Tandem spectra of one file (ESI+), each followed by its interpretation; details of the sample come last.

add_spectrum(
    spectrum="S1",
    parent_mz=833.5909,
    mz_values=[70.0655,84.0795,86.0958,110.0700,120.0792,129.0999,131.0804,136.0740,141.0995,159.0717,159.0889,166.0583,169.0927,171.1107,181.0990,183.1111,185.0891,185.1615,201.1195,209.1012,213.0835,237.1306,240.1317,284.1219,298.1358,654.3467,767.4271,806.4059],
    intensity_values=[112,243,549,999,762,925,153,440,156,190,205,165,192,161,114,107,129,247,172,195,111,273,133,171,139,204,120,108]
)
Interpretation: Small ions: 86.0958 C5H12N+, 84.0795 C5H10N+, 70.0655 C4H8N+. Possible markers: 86.0958 (leucine or isoleucine immonium), 84.0795 (lysine or pipecolate immonium). Retention 293 s.

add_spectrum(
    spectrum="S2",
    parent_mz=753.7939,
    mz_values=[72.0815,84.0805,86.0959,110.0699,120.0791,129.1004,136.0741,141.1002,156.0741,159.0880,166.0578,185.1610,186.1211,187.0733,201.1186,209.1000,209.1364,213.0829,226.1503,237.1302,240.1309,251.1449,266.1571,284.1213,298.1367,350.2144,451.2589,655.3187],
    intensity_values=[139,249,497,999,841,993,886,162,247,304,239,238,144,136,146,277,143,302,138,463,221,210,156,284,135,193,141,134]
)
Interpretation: Small ions: 86.0959 C5H12N+, 84.0805 C5H10N+, 72.0815 C4H10N+. Possible markers: 86.0959 (leucine or isoleucine immonium), 84.0805 (lysine or pipecolate immonium). Retention 290 s.

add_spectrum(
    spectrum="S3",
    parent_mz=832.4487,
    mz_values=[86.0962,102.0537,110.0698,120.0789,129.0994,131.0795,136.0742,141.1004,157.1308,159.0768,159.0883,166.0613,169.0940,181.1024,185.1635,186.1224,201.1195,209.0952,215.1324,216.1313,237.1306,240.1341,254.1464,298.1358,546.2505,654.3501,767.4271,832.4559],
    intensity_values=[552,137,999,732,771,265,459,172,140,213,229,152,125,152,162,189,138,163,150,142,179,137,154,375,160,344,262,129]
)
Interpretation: Small ions: 131.0795 C5H11N2O2+, 102.0537 C4H8NO2+, 86.0962 C5H12N+. Possible markers: 86.0962 (leucine or isoleucine immonium). Retention 296 s.

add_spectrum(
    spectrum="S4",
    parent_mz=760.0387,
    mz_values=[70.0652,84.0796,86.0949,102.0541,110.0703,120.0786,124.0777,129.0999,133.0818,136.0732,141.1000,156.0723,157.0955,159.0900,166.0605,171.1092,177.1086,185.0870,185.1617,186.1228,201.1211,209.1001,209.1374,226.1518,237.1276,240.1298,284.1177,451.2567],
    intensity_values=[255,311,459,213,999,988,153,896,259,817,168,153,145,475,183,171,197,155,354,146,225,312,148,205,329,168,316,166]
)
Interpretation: Small ions: 102.0541 C4H8NO2+, 86.0949 C5H12N+, 84.0796 C5H10N+, 70.0652 C4H8N+. Possible markers: 86.0949 (leucine or isoleucine immonium), 84.0796 (lysine or pipecolate immonium), 70.0652 (proline immonium). Retention 292 s.

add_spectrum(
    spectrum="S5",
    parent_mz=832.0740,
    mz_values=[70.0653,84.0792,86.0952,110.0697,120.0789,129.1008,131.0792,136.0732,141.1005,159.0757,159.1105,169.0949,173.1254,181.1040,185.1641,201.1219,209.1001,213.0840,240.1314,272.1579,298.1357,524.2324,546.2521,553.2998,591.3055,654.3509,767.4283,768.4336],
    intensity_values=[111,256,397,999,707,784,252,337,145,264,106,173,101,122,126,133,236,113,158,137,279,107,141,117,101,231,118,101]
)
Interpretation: Small ions: 86.0952 C5H12N+, 84.0792 C5H10N+, 70.0653 C4H8N+. Possible markers: 86.0952 (leucine or isoleucine immonium), 84.0792 (lysine or pipecolate immonium). Retention 295 s.

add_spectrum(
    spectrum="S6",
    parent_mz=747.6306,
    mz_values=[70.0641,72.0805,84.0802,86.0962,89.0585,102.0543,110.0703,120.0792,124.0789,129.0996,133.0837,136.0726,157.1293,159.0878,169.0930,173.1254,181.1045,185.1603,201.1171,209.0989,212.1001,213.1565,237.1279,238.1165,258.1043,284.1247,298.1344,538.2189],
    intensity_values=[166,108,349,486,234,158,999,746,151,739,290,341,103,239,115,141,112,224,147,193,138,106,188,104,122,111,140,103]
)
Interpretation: Small ions: 102.0543 C4H8NO2+, 89.0585 C4H9O2+, 86.0962 C5H12N+, 84.0802 C5H10N+, 72.0805 C4H10N+, 70.0641 C4H8N+. Possible markers: 89.0585 (polyethylene glycol unit), 86.0962 (leucine or isoleucine immonium), 84.0802 (lysine or pipecolate immonium). Retention 292 s.

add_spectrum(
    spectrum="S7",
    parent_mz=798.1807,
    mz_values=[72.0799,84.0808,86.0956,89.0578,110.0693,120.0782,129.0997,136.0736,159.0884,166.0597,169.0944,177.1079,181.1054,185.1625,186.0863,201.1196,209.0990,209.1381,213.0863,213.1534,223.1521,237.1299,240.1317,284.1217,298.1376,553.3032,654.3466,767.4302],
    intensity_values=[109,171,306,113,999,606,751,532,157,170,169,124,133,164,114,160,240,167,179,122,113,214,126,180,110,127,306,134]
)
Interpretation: Small ions: 89.0578 C4H9O2+, 86.0956 C5H12N+, 84.0808 C5H10N+, 72.0799 C4H10N+. Possible markers: 86.0956 (leucine or isoleucine immonium), 84.0808 (lysine or pipecolate immonium). Retention 294 s.

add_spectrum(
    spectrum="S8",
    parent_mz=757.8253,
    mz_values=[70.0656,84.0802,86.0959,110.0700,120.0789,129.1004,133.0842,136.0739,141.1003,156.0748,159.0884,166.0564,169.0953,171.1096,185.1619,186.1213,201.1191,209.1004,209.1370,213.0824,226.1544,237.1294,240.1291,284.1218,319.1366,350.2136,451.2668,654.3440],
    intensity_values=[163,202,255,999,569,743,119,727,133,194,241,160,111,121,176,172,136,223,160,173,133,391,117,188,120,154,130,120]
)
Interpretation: Small ions: 86.0959 C5H12N+, 84.0802 C5H10N+, 70.0656 C4H8N+. Possible markers: 86.0959 (leucine or isoleucine immonium), 84.0802 (lysine or pipecolate immonium), 70.0656 (proline immonium). Retention 291 s.

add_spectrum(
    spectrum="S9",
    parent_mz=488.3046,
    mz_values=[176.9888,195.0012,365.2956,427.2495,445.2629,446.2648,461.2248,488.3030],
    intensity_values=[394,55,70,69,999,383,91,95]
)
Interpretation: Tentatively the lipid LPE O-18:1 (C23H48NO6P, [M+Na]+). A better scan would help confirm this. Retention 406 s.
Peak formulas, by exact mass: 445.2629 C21H43NaO6P+ (C2H5N lost)

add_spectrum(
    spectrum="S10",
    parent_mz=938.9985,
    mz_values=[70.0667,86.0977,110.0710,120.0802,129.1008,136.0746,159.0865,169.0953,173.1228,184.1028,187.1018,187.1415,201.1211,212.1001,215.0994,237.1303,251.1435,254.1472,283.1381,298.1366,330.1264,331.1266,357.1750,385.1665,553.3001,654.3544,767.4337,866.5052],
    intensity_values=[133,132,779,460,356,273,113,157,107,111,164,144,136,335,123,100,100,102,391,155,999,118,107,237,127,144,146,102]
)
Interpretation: Small ions: 86.0977 C5H12N+, 70.0667 C4H8N+. Retention 299 s.

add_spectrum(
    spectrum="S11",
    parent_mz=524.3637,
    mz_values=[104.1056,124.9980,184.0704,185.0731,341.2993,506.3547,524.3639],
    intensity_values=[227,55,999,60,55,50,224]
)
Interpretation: The ion is C26H55NO7P+. Retention 399 s.

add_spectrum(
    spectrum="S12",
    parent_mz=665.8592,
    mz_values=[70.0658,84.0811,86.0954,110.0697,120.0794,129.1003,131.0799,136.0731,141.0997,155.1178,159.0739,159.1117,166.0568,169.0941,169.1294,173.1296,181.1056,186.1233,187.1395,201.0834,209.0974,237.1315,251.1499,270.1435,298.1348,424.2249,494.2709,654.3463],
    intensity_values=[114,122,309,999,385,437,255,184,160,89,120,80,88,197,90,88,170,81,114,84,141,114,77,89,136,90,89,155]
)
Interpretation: Small ions: 131.0799 C5H11N2O2+, 86.0954 C5H12N+, 84.0811 C5H10N+, 70.0658 C4H8N+. Possible markers: 86.0954 (leucine or isoleucine immonium). Retention 297 s.

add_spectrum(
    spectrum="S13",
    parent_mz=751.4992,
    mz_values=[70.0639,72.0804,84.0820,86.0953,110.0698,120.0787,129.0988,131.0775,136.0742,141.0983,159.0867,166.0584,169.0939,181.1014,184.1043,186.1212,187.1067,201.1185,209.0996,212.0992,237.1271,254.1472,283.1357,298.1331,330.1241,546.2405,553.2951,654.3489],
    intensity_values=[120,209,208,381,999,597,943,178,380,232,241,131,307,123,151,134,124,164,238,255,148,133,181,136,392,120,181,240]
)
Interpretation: Small ions: 86.0953 C5H12N+, 84.0820 C5H10N+, 72.0804 C4H10N+, 70.0639 C4H8N+. Possible markers: 86.0953 (leucine or isoleucine immonium), 84.0820 (lysine or pipecolate immonium). Retention 298 s.

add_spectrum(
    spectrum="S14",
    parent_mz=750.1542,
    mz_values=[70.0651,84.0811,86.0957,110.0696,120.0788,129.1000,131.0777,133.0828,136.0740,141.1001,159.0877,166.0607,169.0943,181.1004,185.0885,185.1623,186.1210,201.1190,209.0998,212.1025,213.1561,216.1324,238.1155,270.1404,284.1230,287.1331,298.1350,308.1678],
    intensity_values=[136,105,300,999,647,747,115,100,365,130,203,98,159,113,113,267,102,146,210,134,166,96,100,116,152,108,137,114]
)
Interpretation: Small ions: 86.0957 C5H12N+, 84.0811 C5H10N+, 70.0651 C4H8N+. Possible markers: 86.0957 (leucine or isoleucine immonium). Retention 290 s.

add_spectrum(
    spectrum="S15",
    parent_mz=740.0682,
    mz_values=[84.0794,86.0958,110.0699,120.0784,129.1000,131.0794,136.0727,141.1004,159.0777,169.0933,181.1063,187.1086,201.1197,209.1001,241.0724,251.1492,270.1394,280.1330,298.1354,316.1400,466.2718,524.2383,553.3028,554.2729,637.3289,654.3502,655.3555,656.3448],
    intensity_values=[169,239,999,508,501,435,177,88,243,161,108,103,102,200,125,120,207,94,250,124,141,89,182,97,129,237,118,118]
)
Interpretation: Small ions: 131.0794 C5H11N2O2+, 86.0958 C5H12N+, 84.0794 C5H10N+. Possible markers: 86.0958 (leucine or isoleucine immonium), 84.0794 (lysine or pipecolate immonium). Retention 296 s.

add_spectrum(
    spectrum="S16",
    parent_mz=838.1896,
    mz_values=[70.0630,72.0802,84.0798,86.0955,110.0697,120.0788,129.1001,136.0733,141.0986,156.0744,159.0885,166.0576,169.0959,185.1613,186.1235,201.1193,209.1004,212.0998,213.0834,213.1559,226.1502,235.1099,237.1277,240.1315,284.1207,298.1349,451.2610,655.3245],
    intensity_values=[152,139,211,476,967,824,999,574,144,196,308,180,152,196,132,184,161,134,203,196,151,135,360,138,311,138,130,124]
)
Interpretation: Small ions: 86.0955 C5H12N+, 84.0798 C5H10N+, 72.0802 C4H10N+. Possible markers: 86.0955 (leucine or isoleucine immonium), 84.0798 (lysine or pipecolate immonium). Retention 291 s.

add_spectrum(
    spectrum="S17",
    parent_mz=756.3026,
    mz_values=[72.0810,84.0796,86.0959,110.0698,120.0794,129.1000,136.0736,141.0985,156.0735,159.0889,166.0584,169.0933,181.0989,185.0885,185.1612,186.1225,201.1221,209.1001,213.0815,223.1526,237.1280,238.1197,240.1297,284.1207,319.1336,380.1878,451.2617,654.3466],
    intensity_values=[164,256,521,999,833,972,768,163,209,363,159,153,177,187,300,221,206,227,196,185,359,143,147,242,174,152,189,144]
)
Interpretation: Small ions: 86.0959 C5H12N+, 84.0796 C5H10N+, 72.0810 C4H10N+. Possible markers: 86.0959 (leucine or isoleucine immonium), 84.0796 (lysine or pipecolate immonium). Retention 294 s.

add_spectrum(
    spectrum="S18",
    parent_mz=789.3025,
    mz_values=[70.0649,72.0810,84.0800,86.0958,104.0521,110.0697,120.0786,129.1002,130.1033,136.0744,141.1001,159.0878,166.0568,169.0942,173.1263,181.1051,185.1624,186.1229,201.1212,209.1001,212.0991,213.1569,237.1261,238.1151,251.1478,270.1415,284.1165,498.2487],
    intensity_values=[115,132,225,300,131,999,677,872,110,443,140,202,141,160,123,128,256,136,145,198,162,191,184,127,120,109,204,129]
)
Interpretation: Small ions: 86.0958 C5H12N+, 84.0800 C5H10N+, 72.0810 C4H10N+, 70.0649 C4H8N+. Possible markers: 86.0958 (leucine or isoleucine immonium), 84.0800 (lysine or pipecolate immonium). Retention 291 s.

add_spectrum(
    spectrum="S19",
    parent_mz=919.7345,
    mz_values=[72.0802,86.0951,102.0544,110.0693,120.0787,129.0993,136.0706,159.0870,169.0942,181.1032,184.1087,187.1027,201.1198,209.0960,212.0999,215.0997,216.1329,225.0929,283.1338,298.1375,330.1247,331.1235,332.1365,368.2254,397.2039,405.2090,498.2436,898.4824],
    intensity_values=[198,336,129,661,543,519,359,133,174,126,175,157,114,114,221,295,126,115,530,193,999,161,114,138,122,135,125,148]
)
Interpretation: Small ions: 102.0544 C4H8NO2+, 86.0951 C5H12N+, 72.0802 C4H10N+. Possible markers: 86.0951 (leucine or isoleucine immonium). Retention 304 s.

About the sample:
Organism: Homo sapiens
Instrument: impact
Study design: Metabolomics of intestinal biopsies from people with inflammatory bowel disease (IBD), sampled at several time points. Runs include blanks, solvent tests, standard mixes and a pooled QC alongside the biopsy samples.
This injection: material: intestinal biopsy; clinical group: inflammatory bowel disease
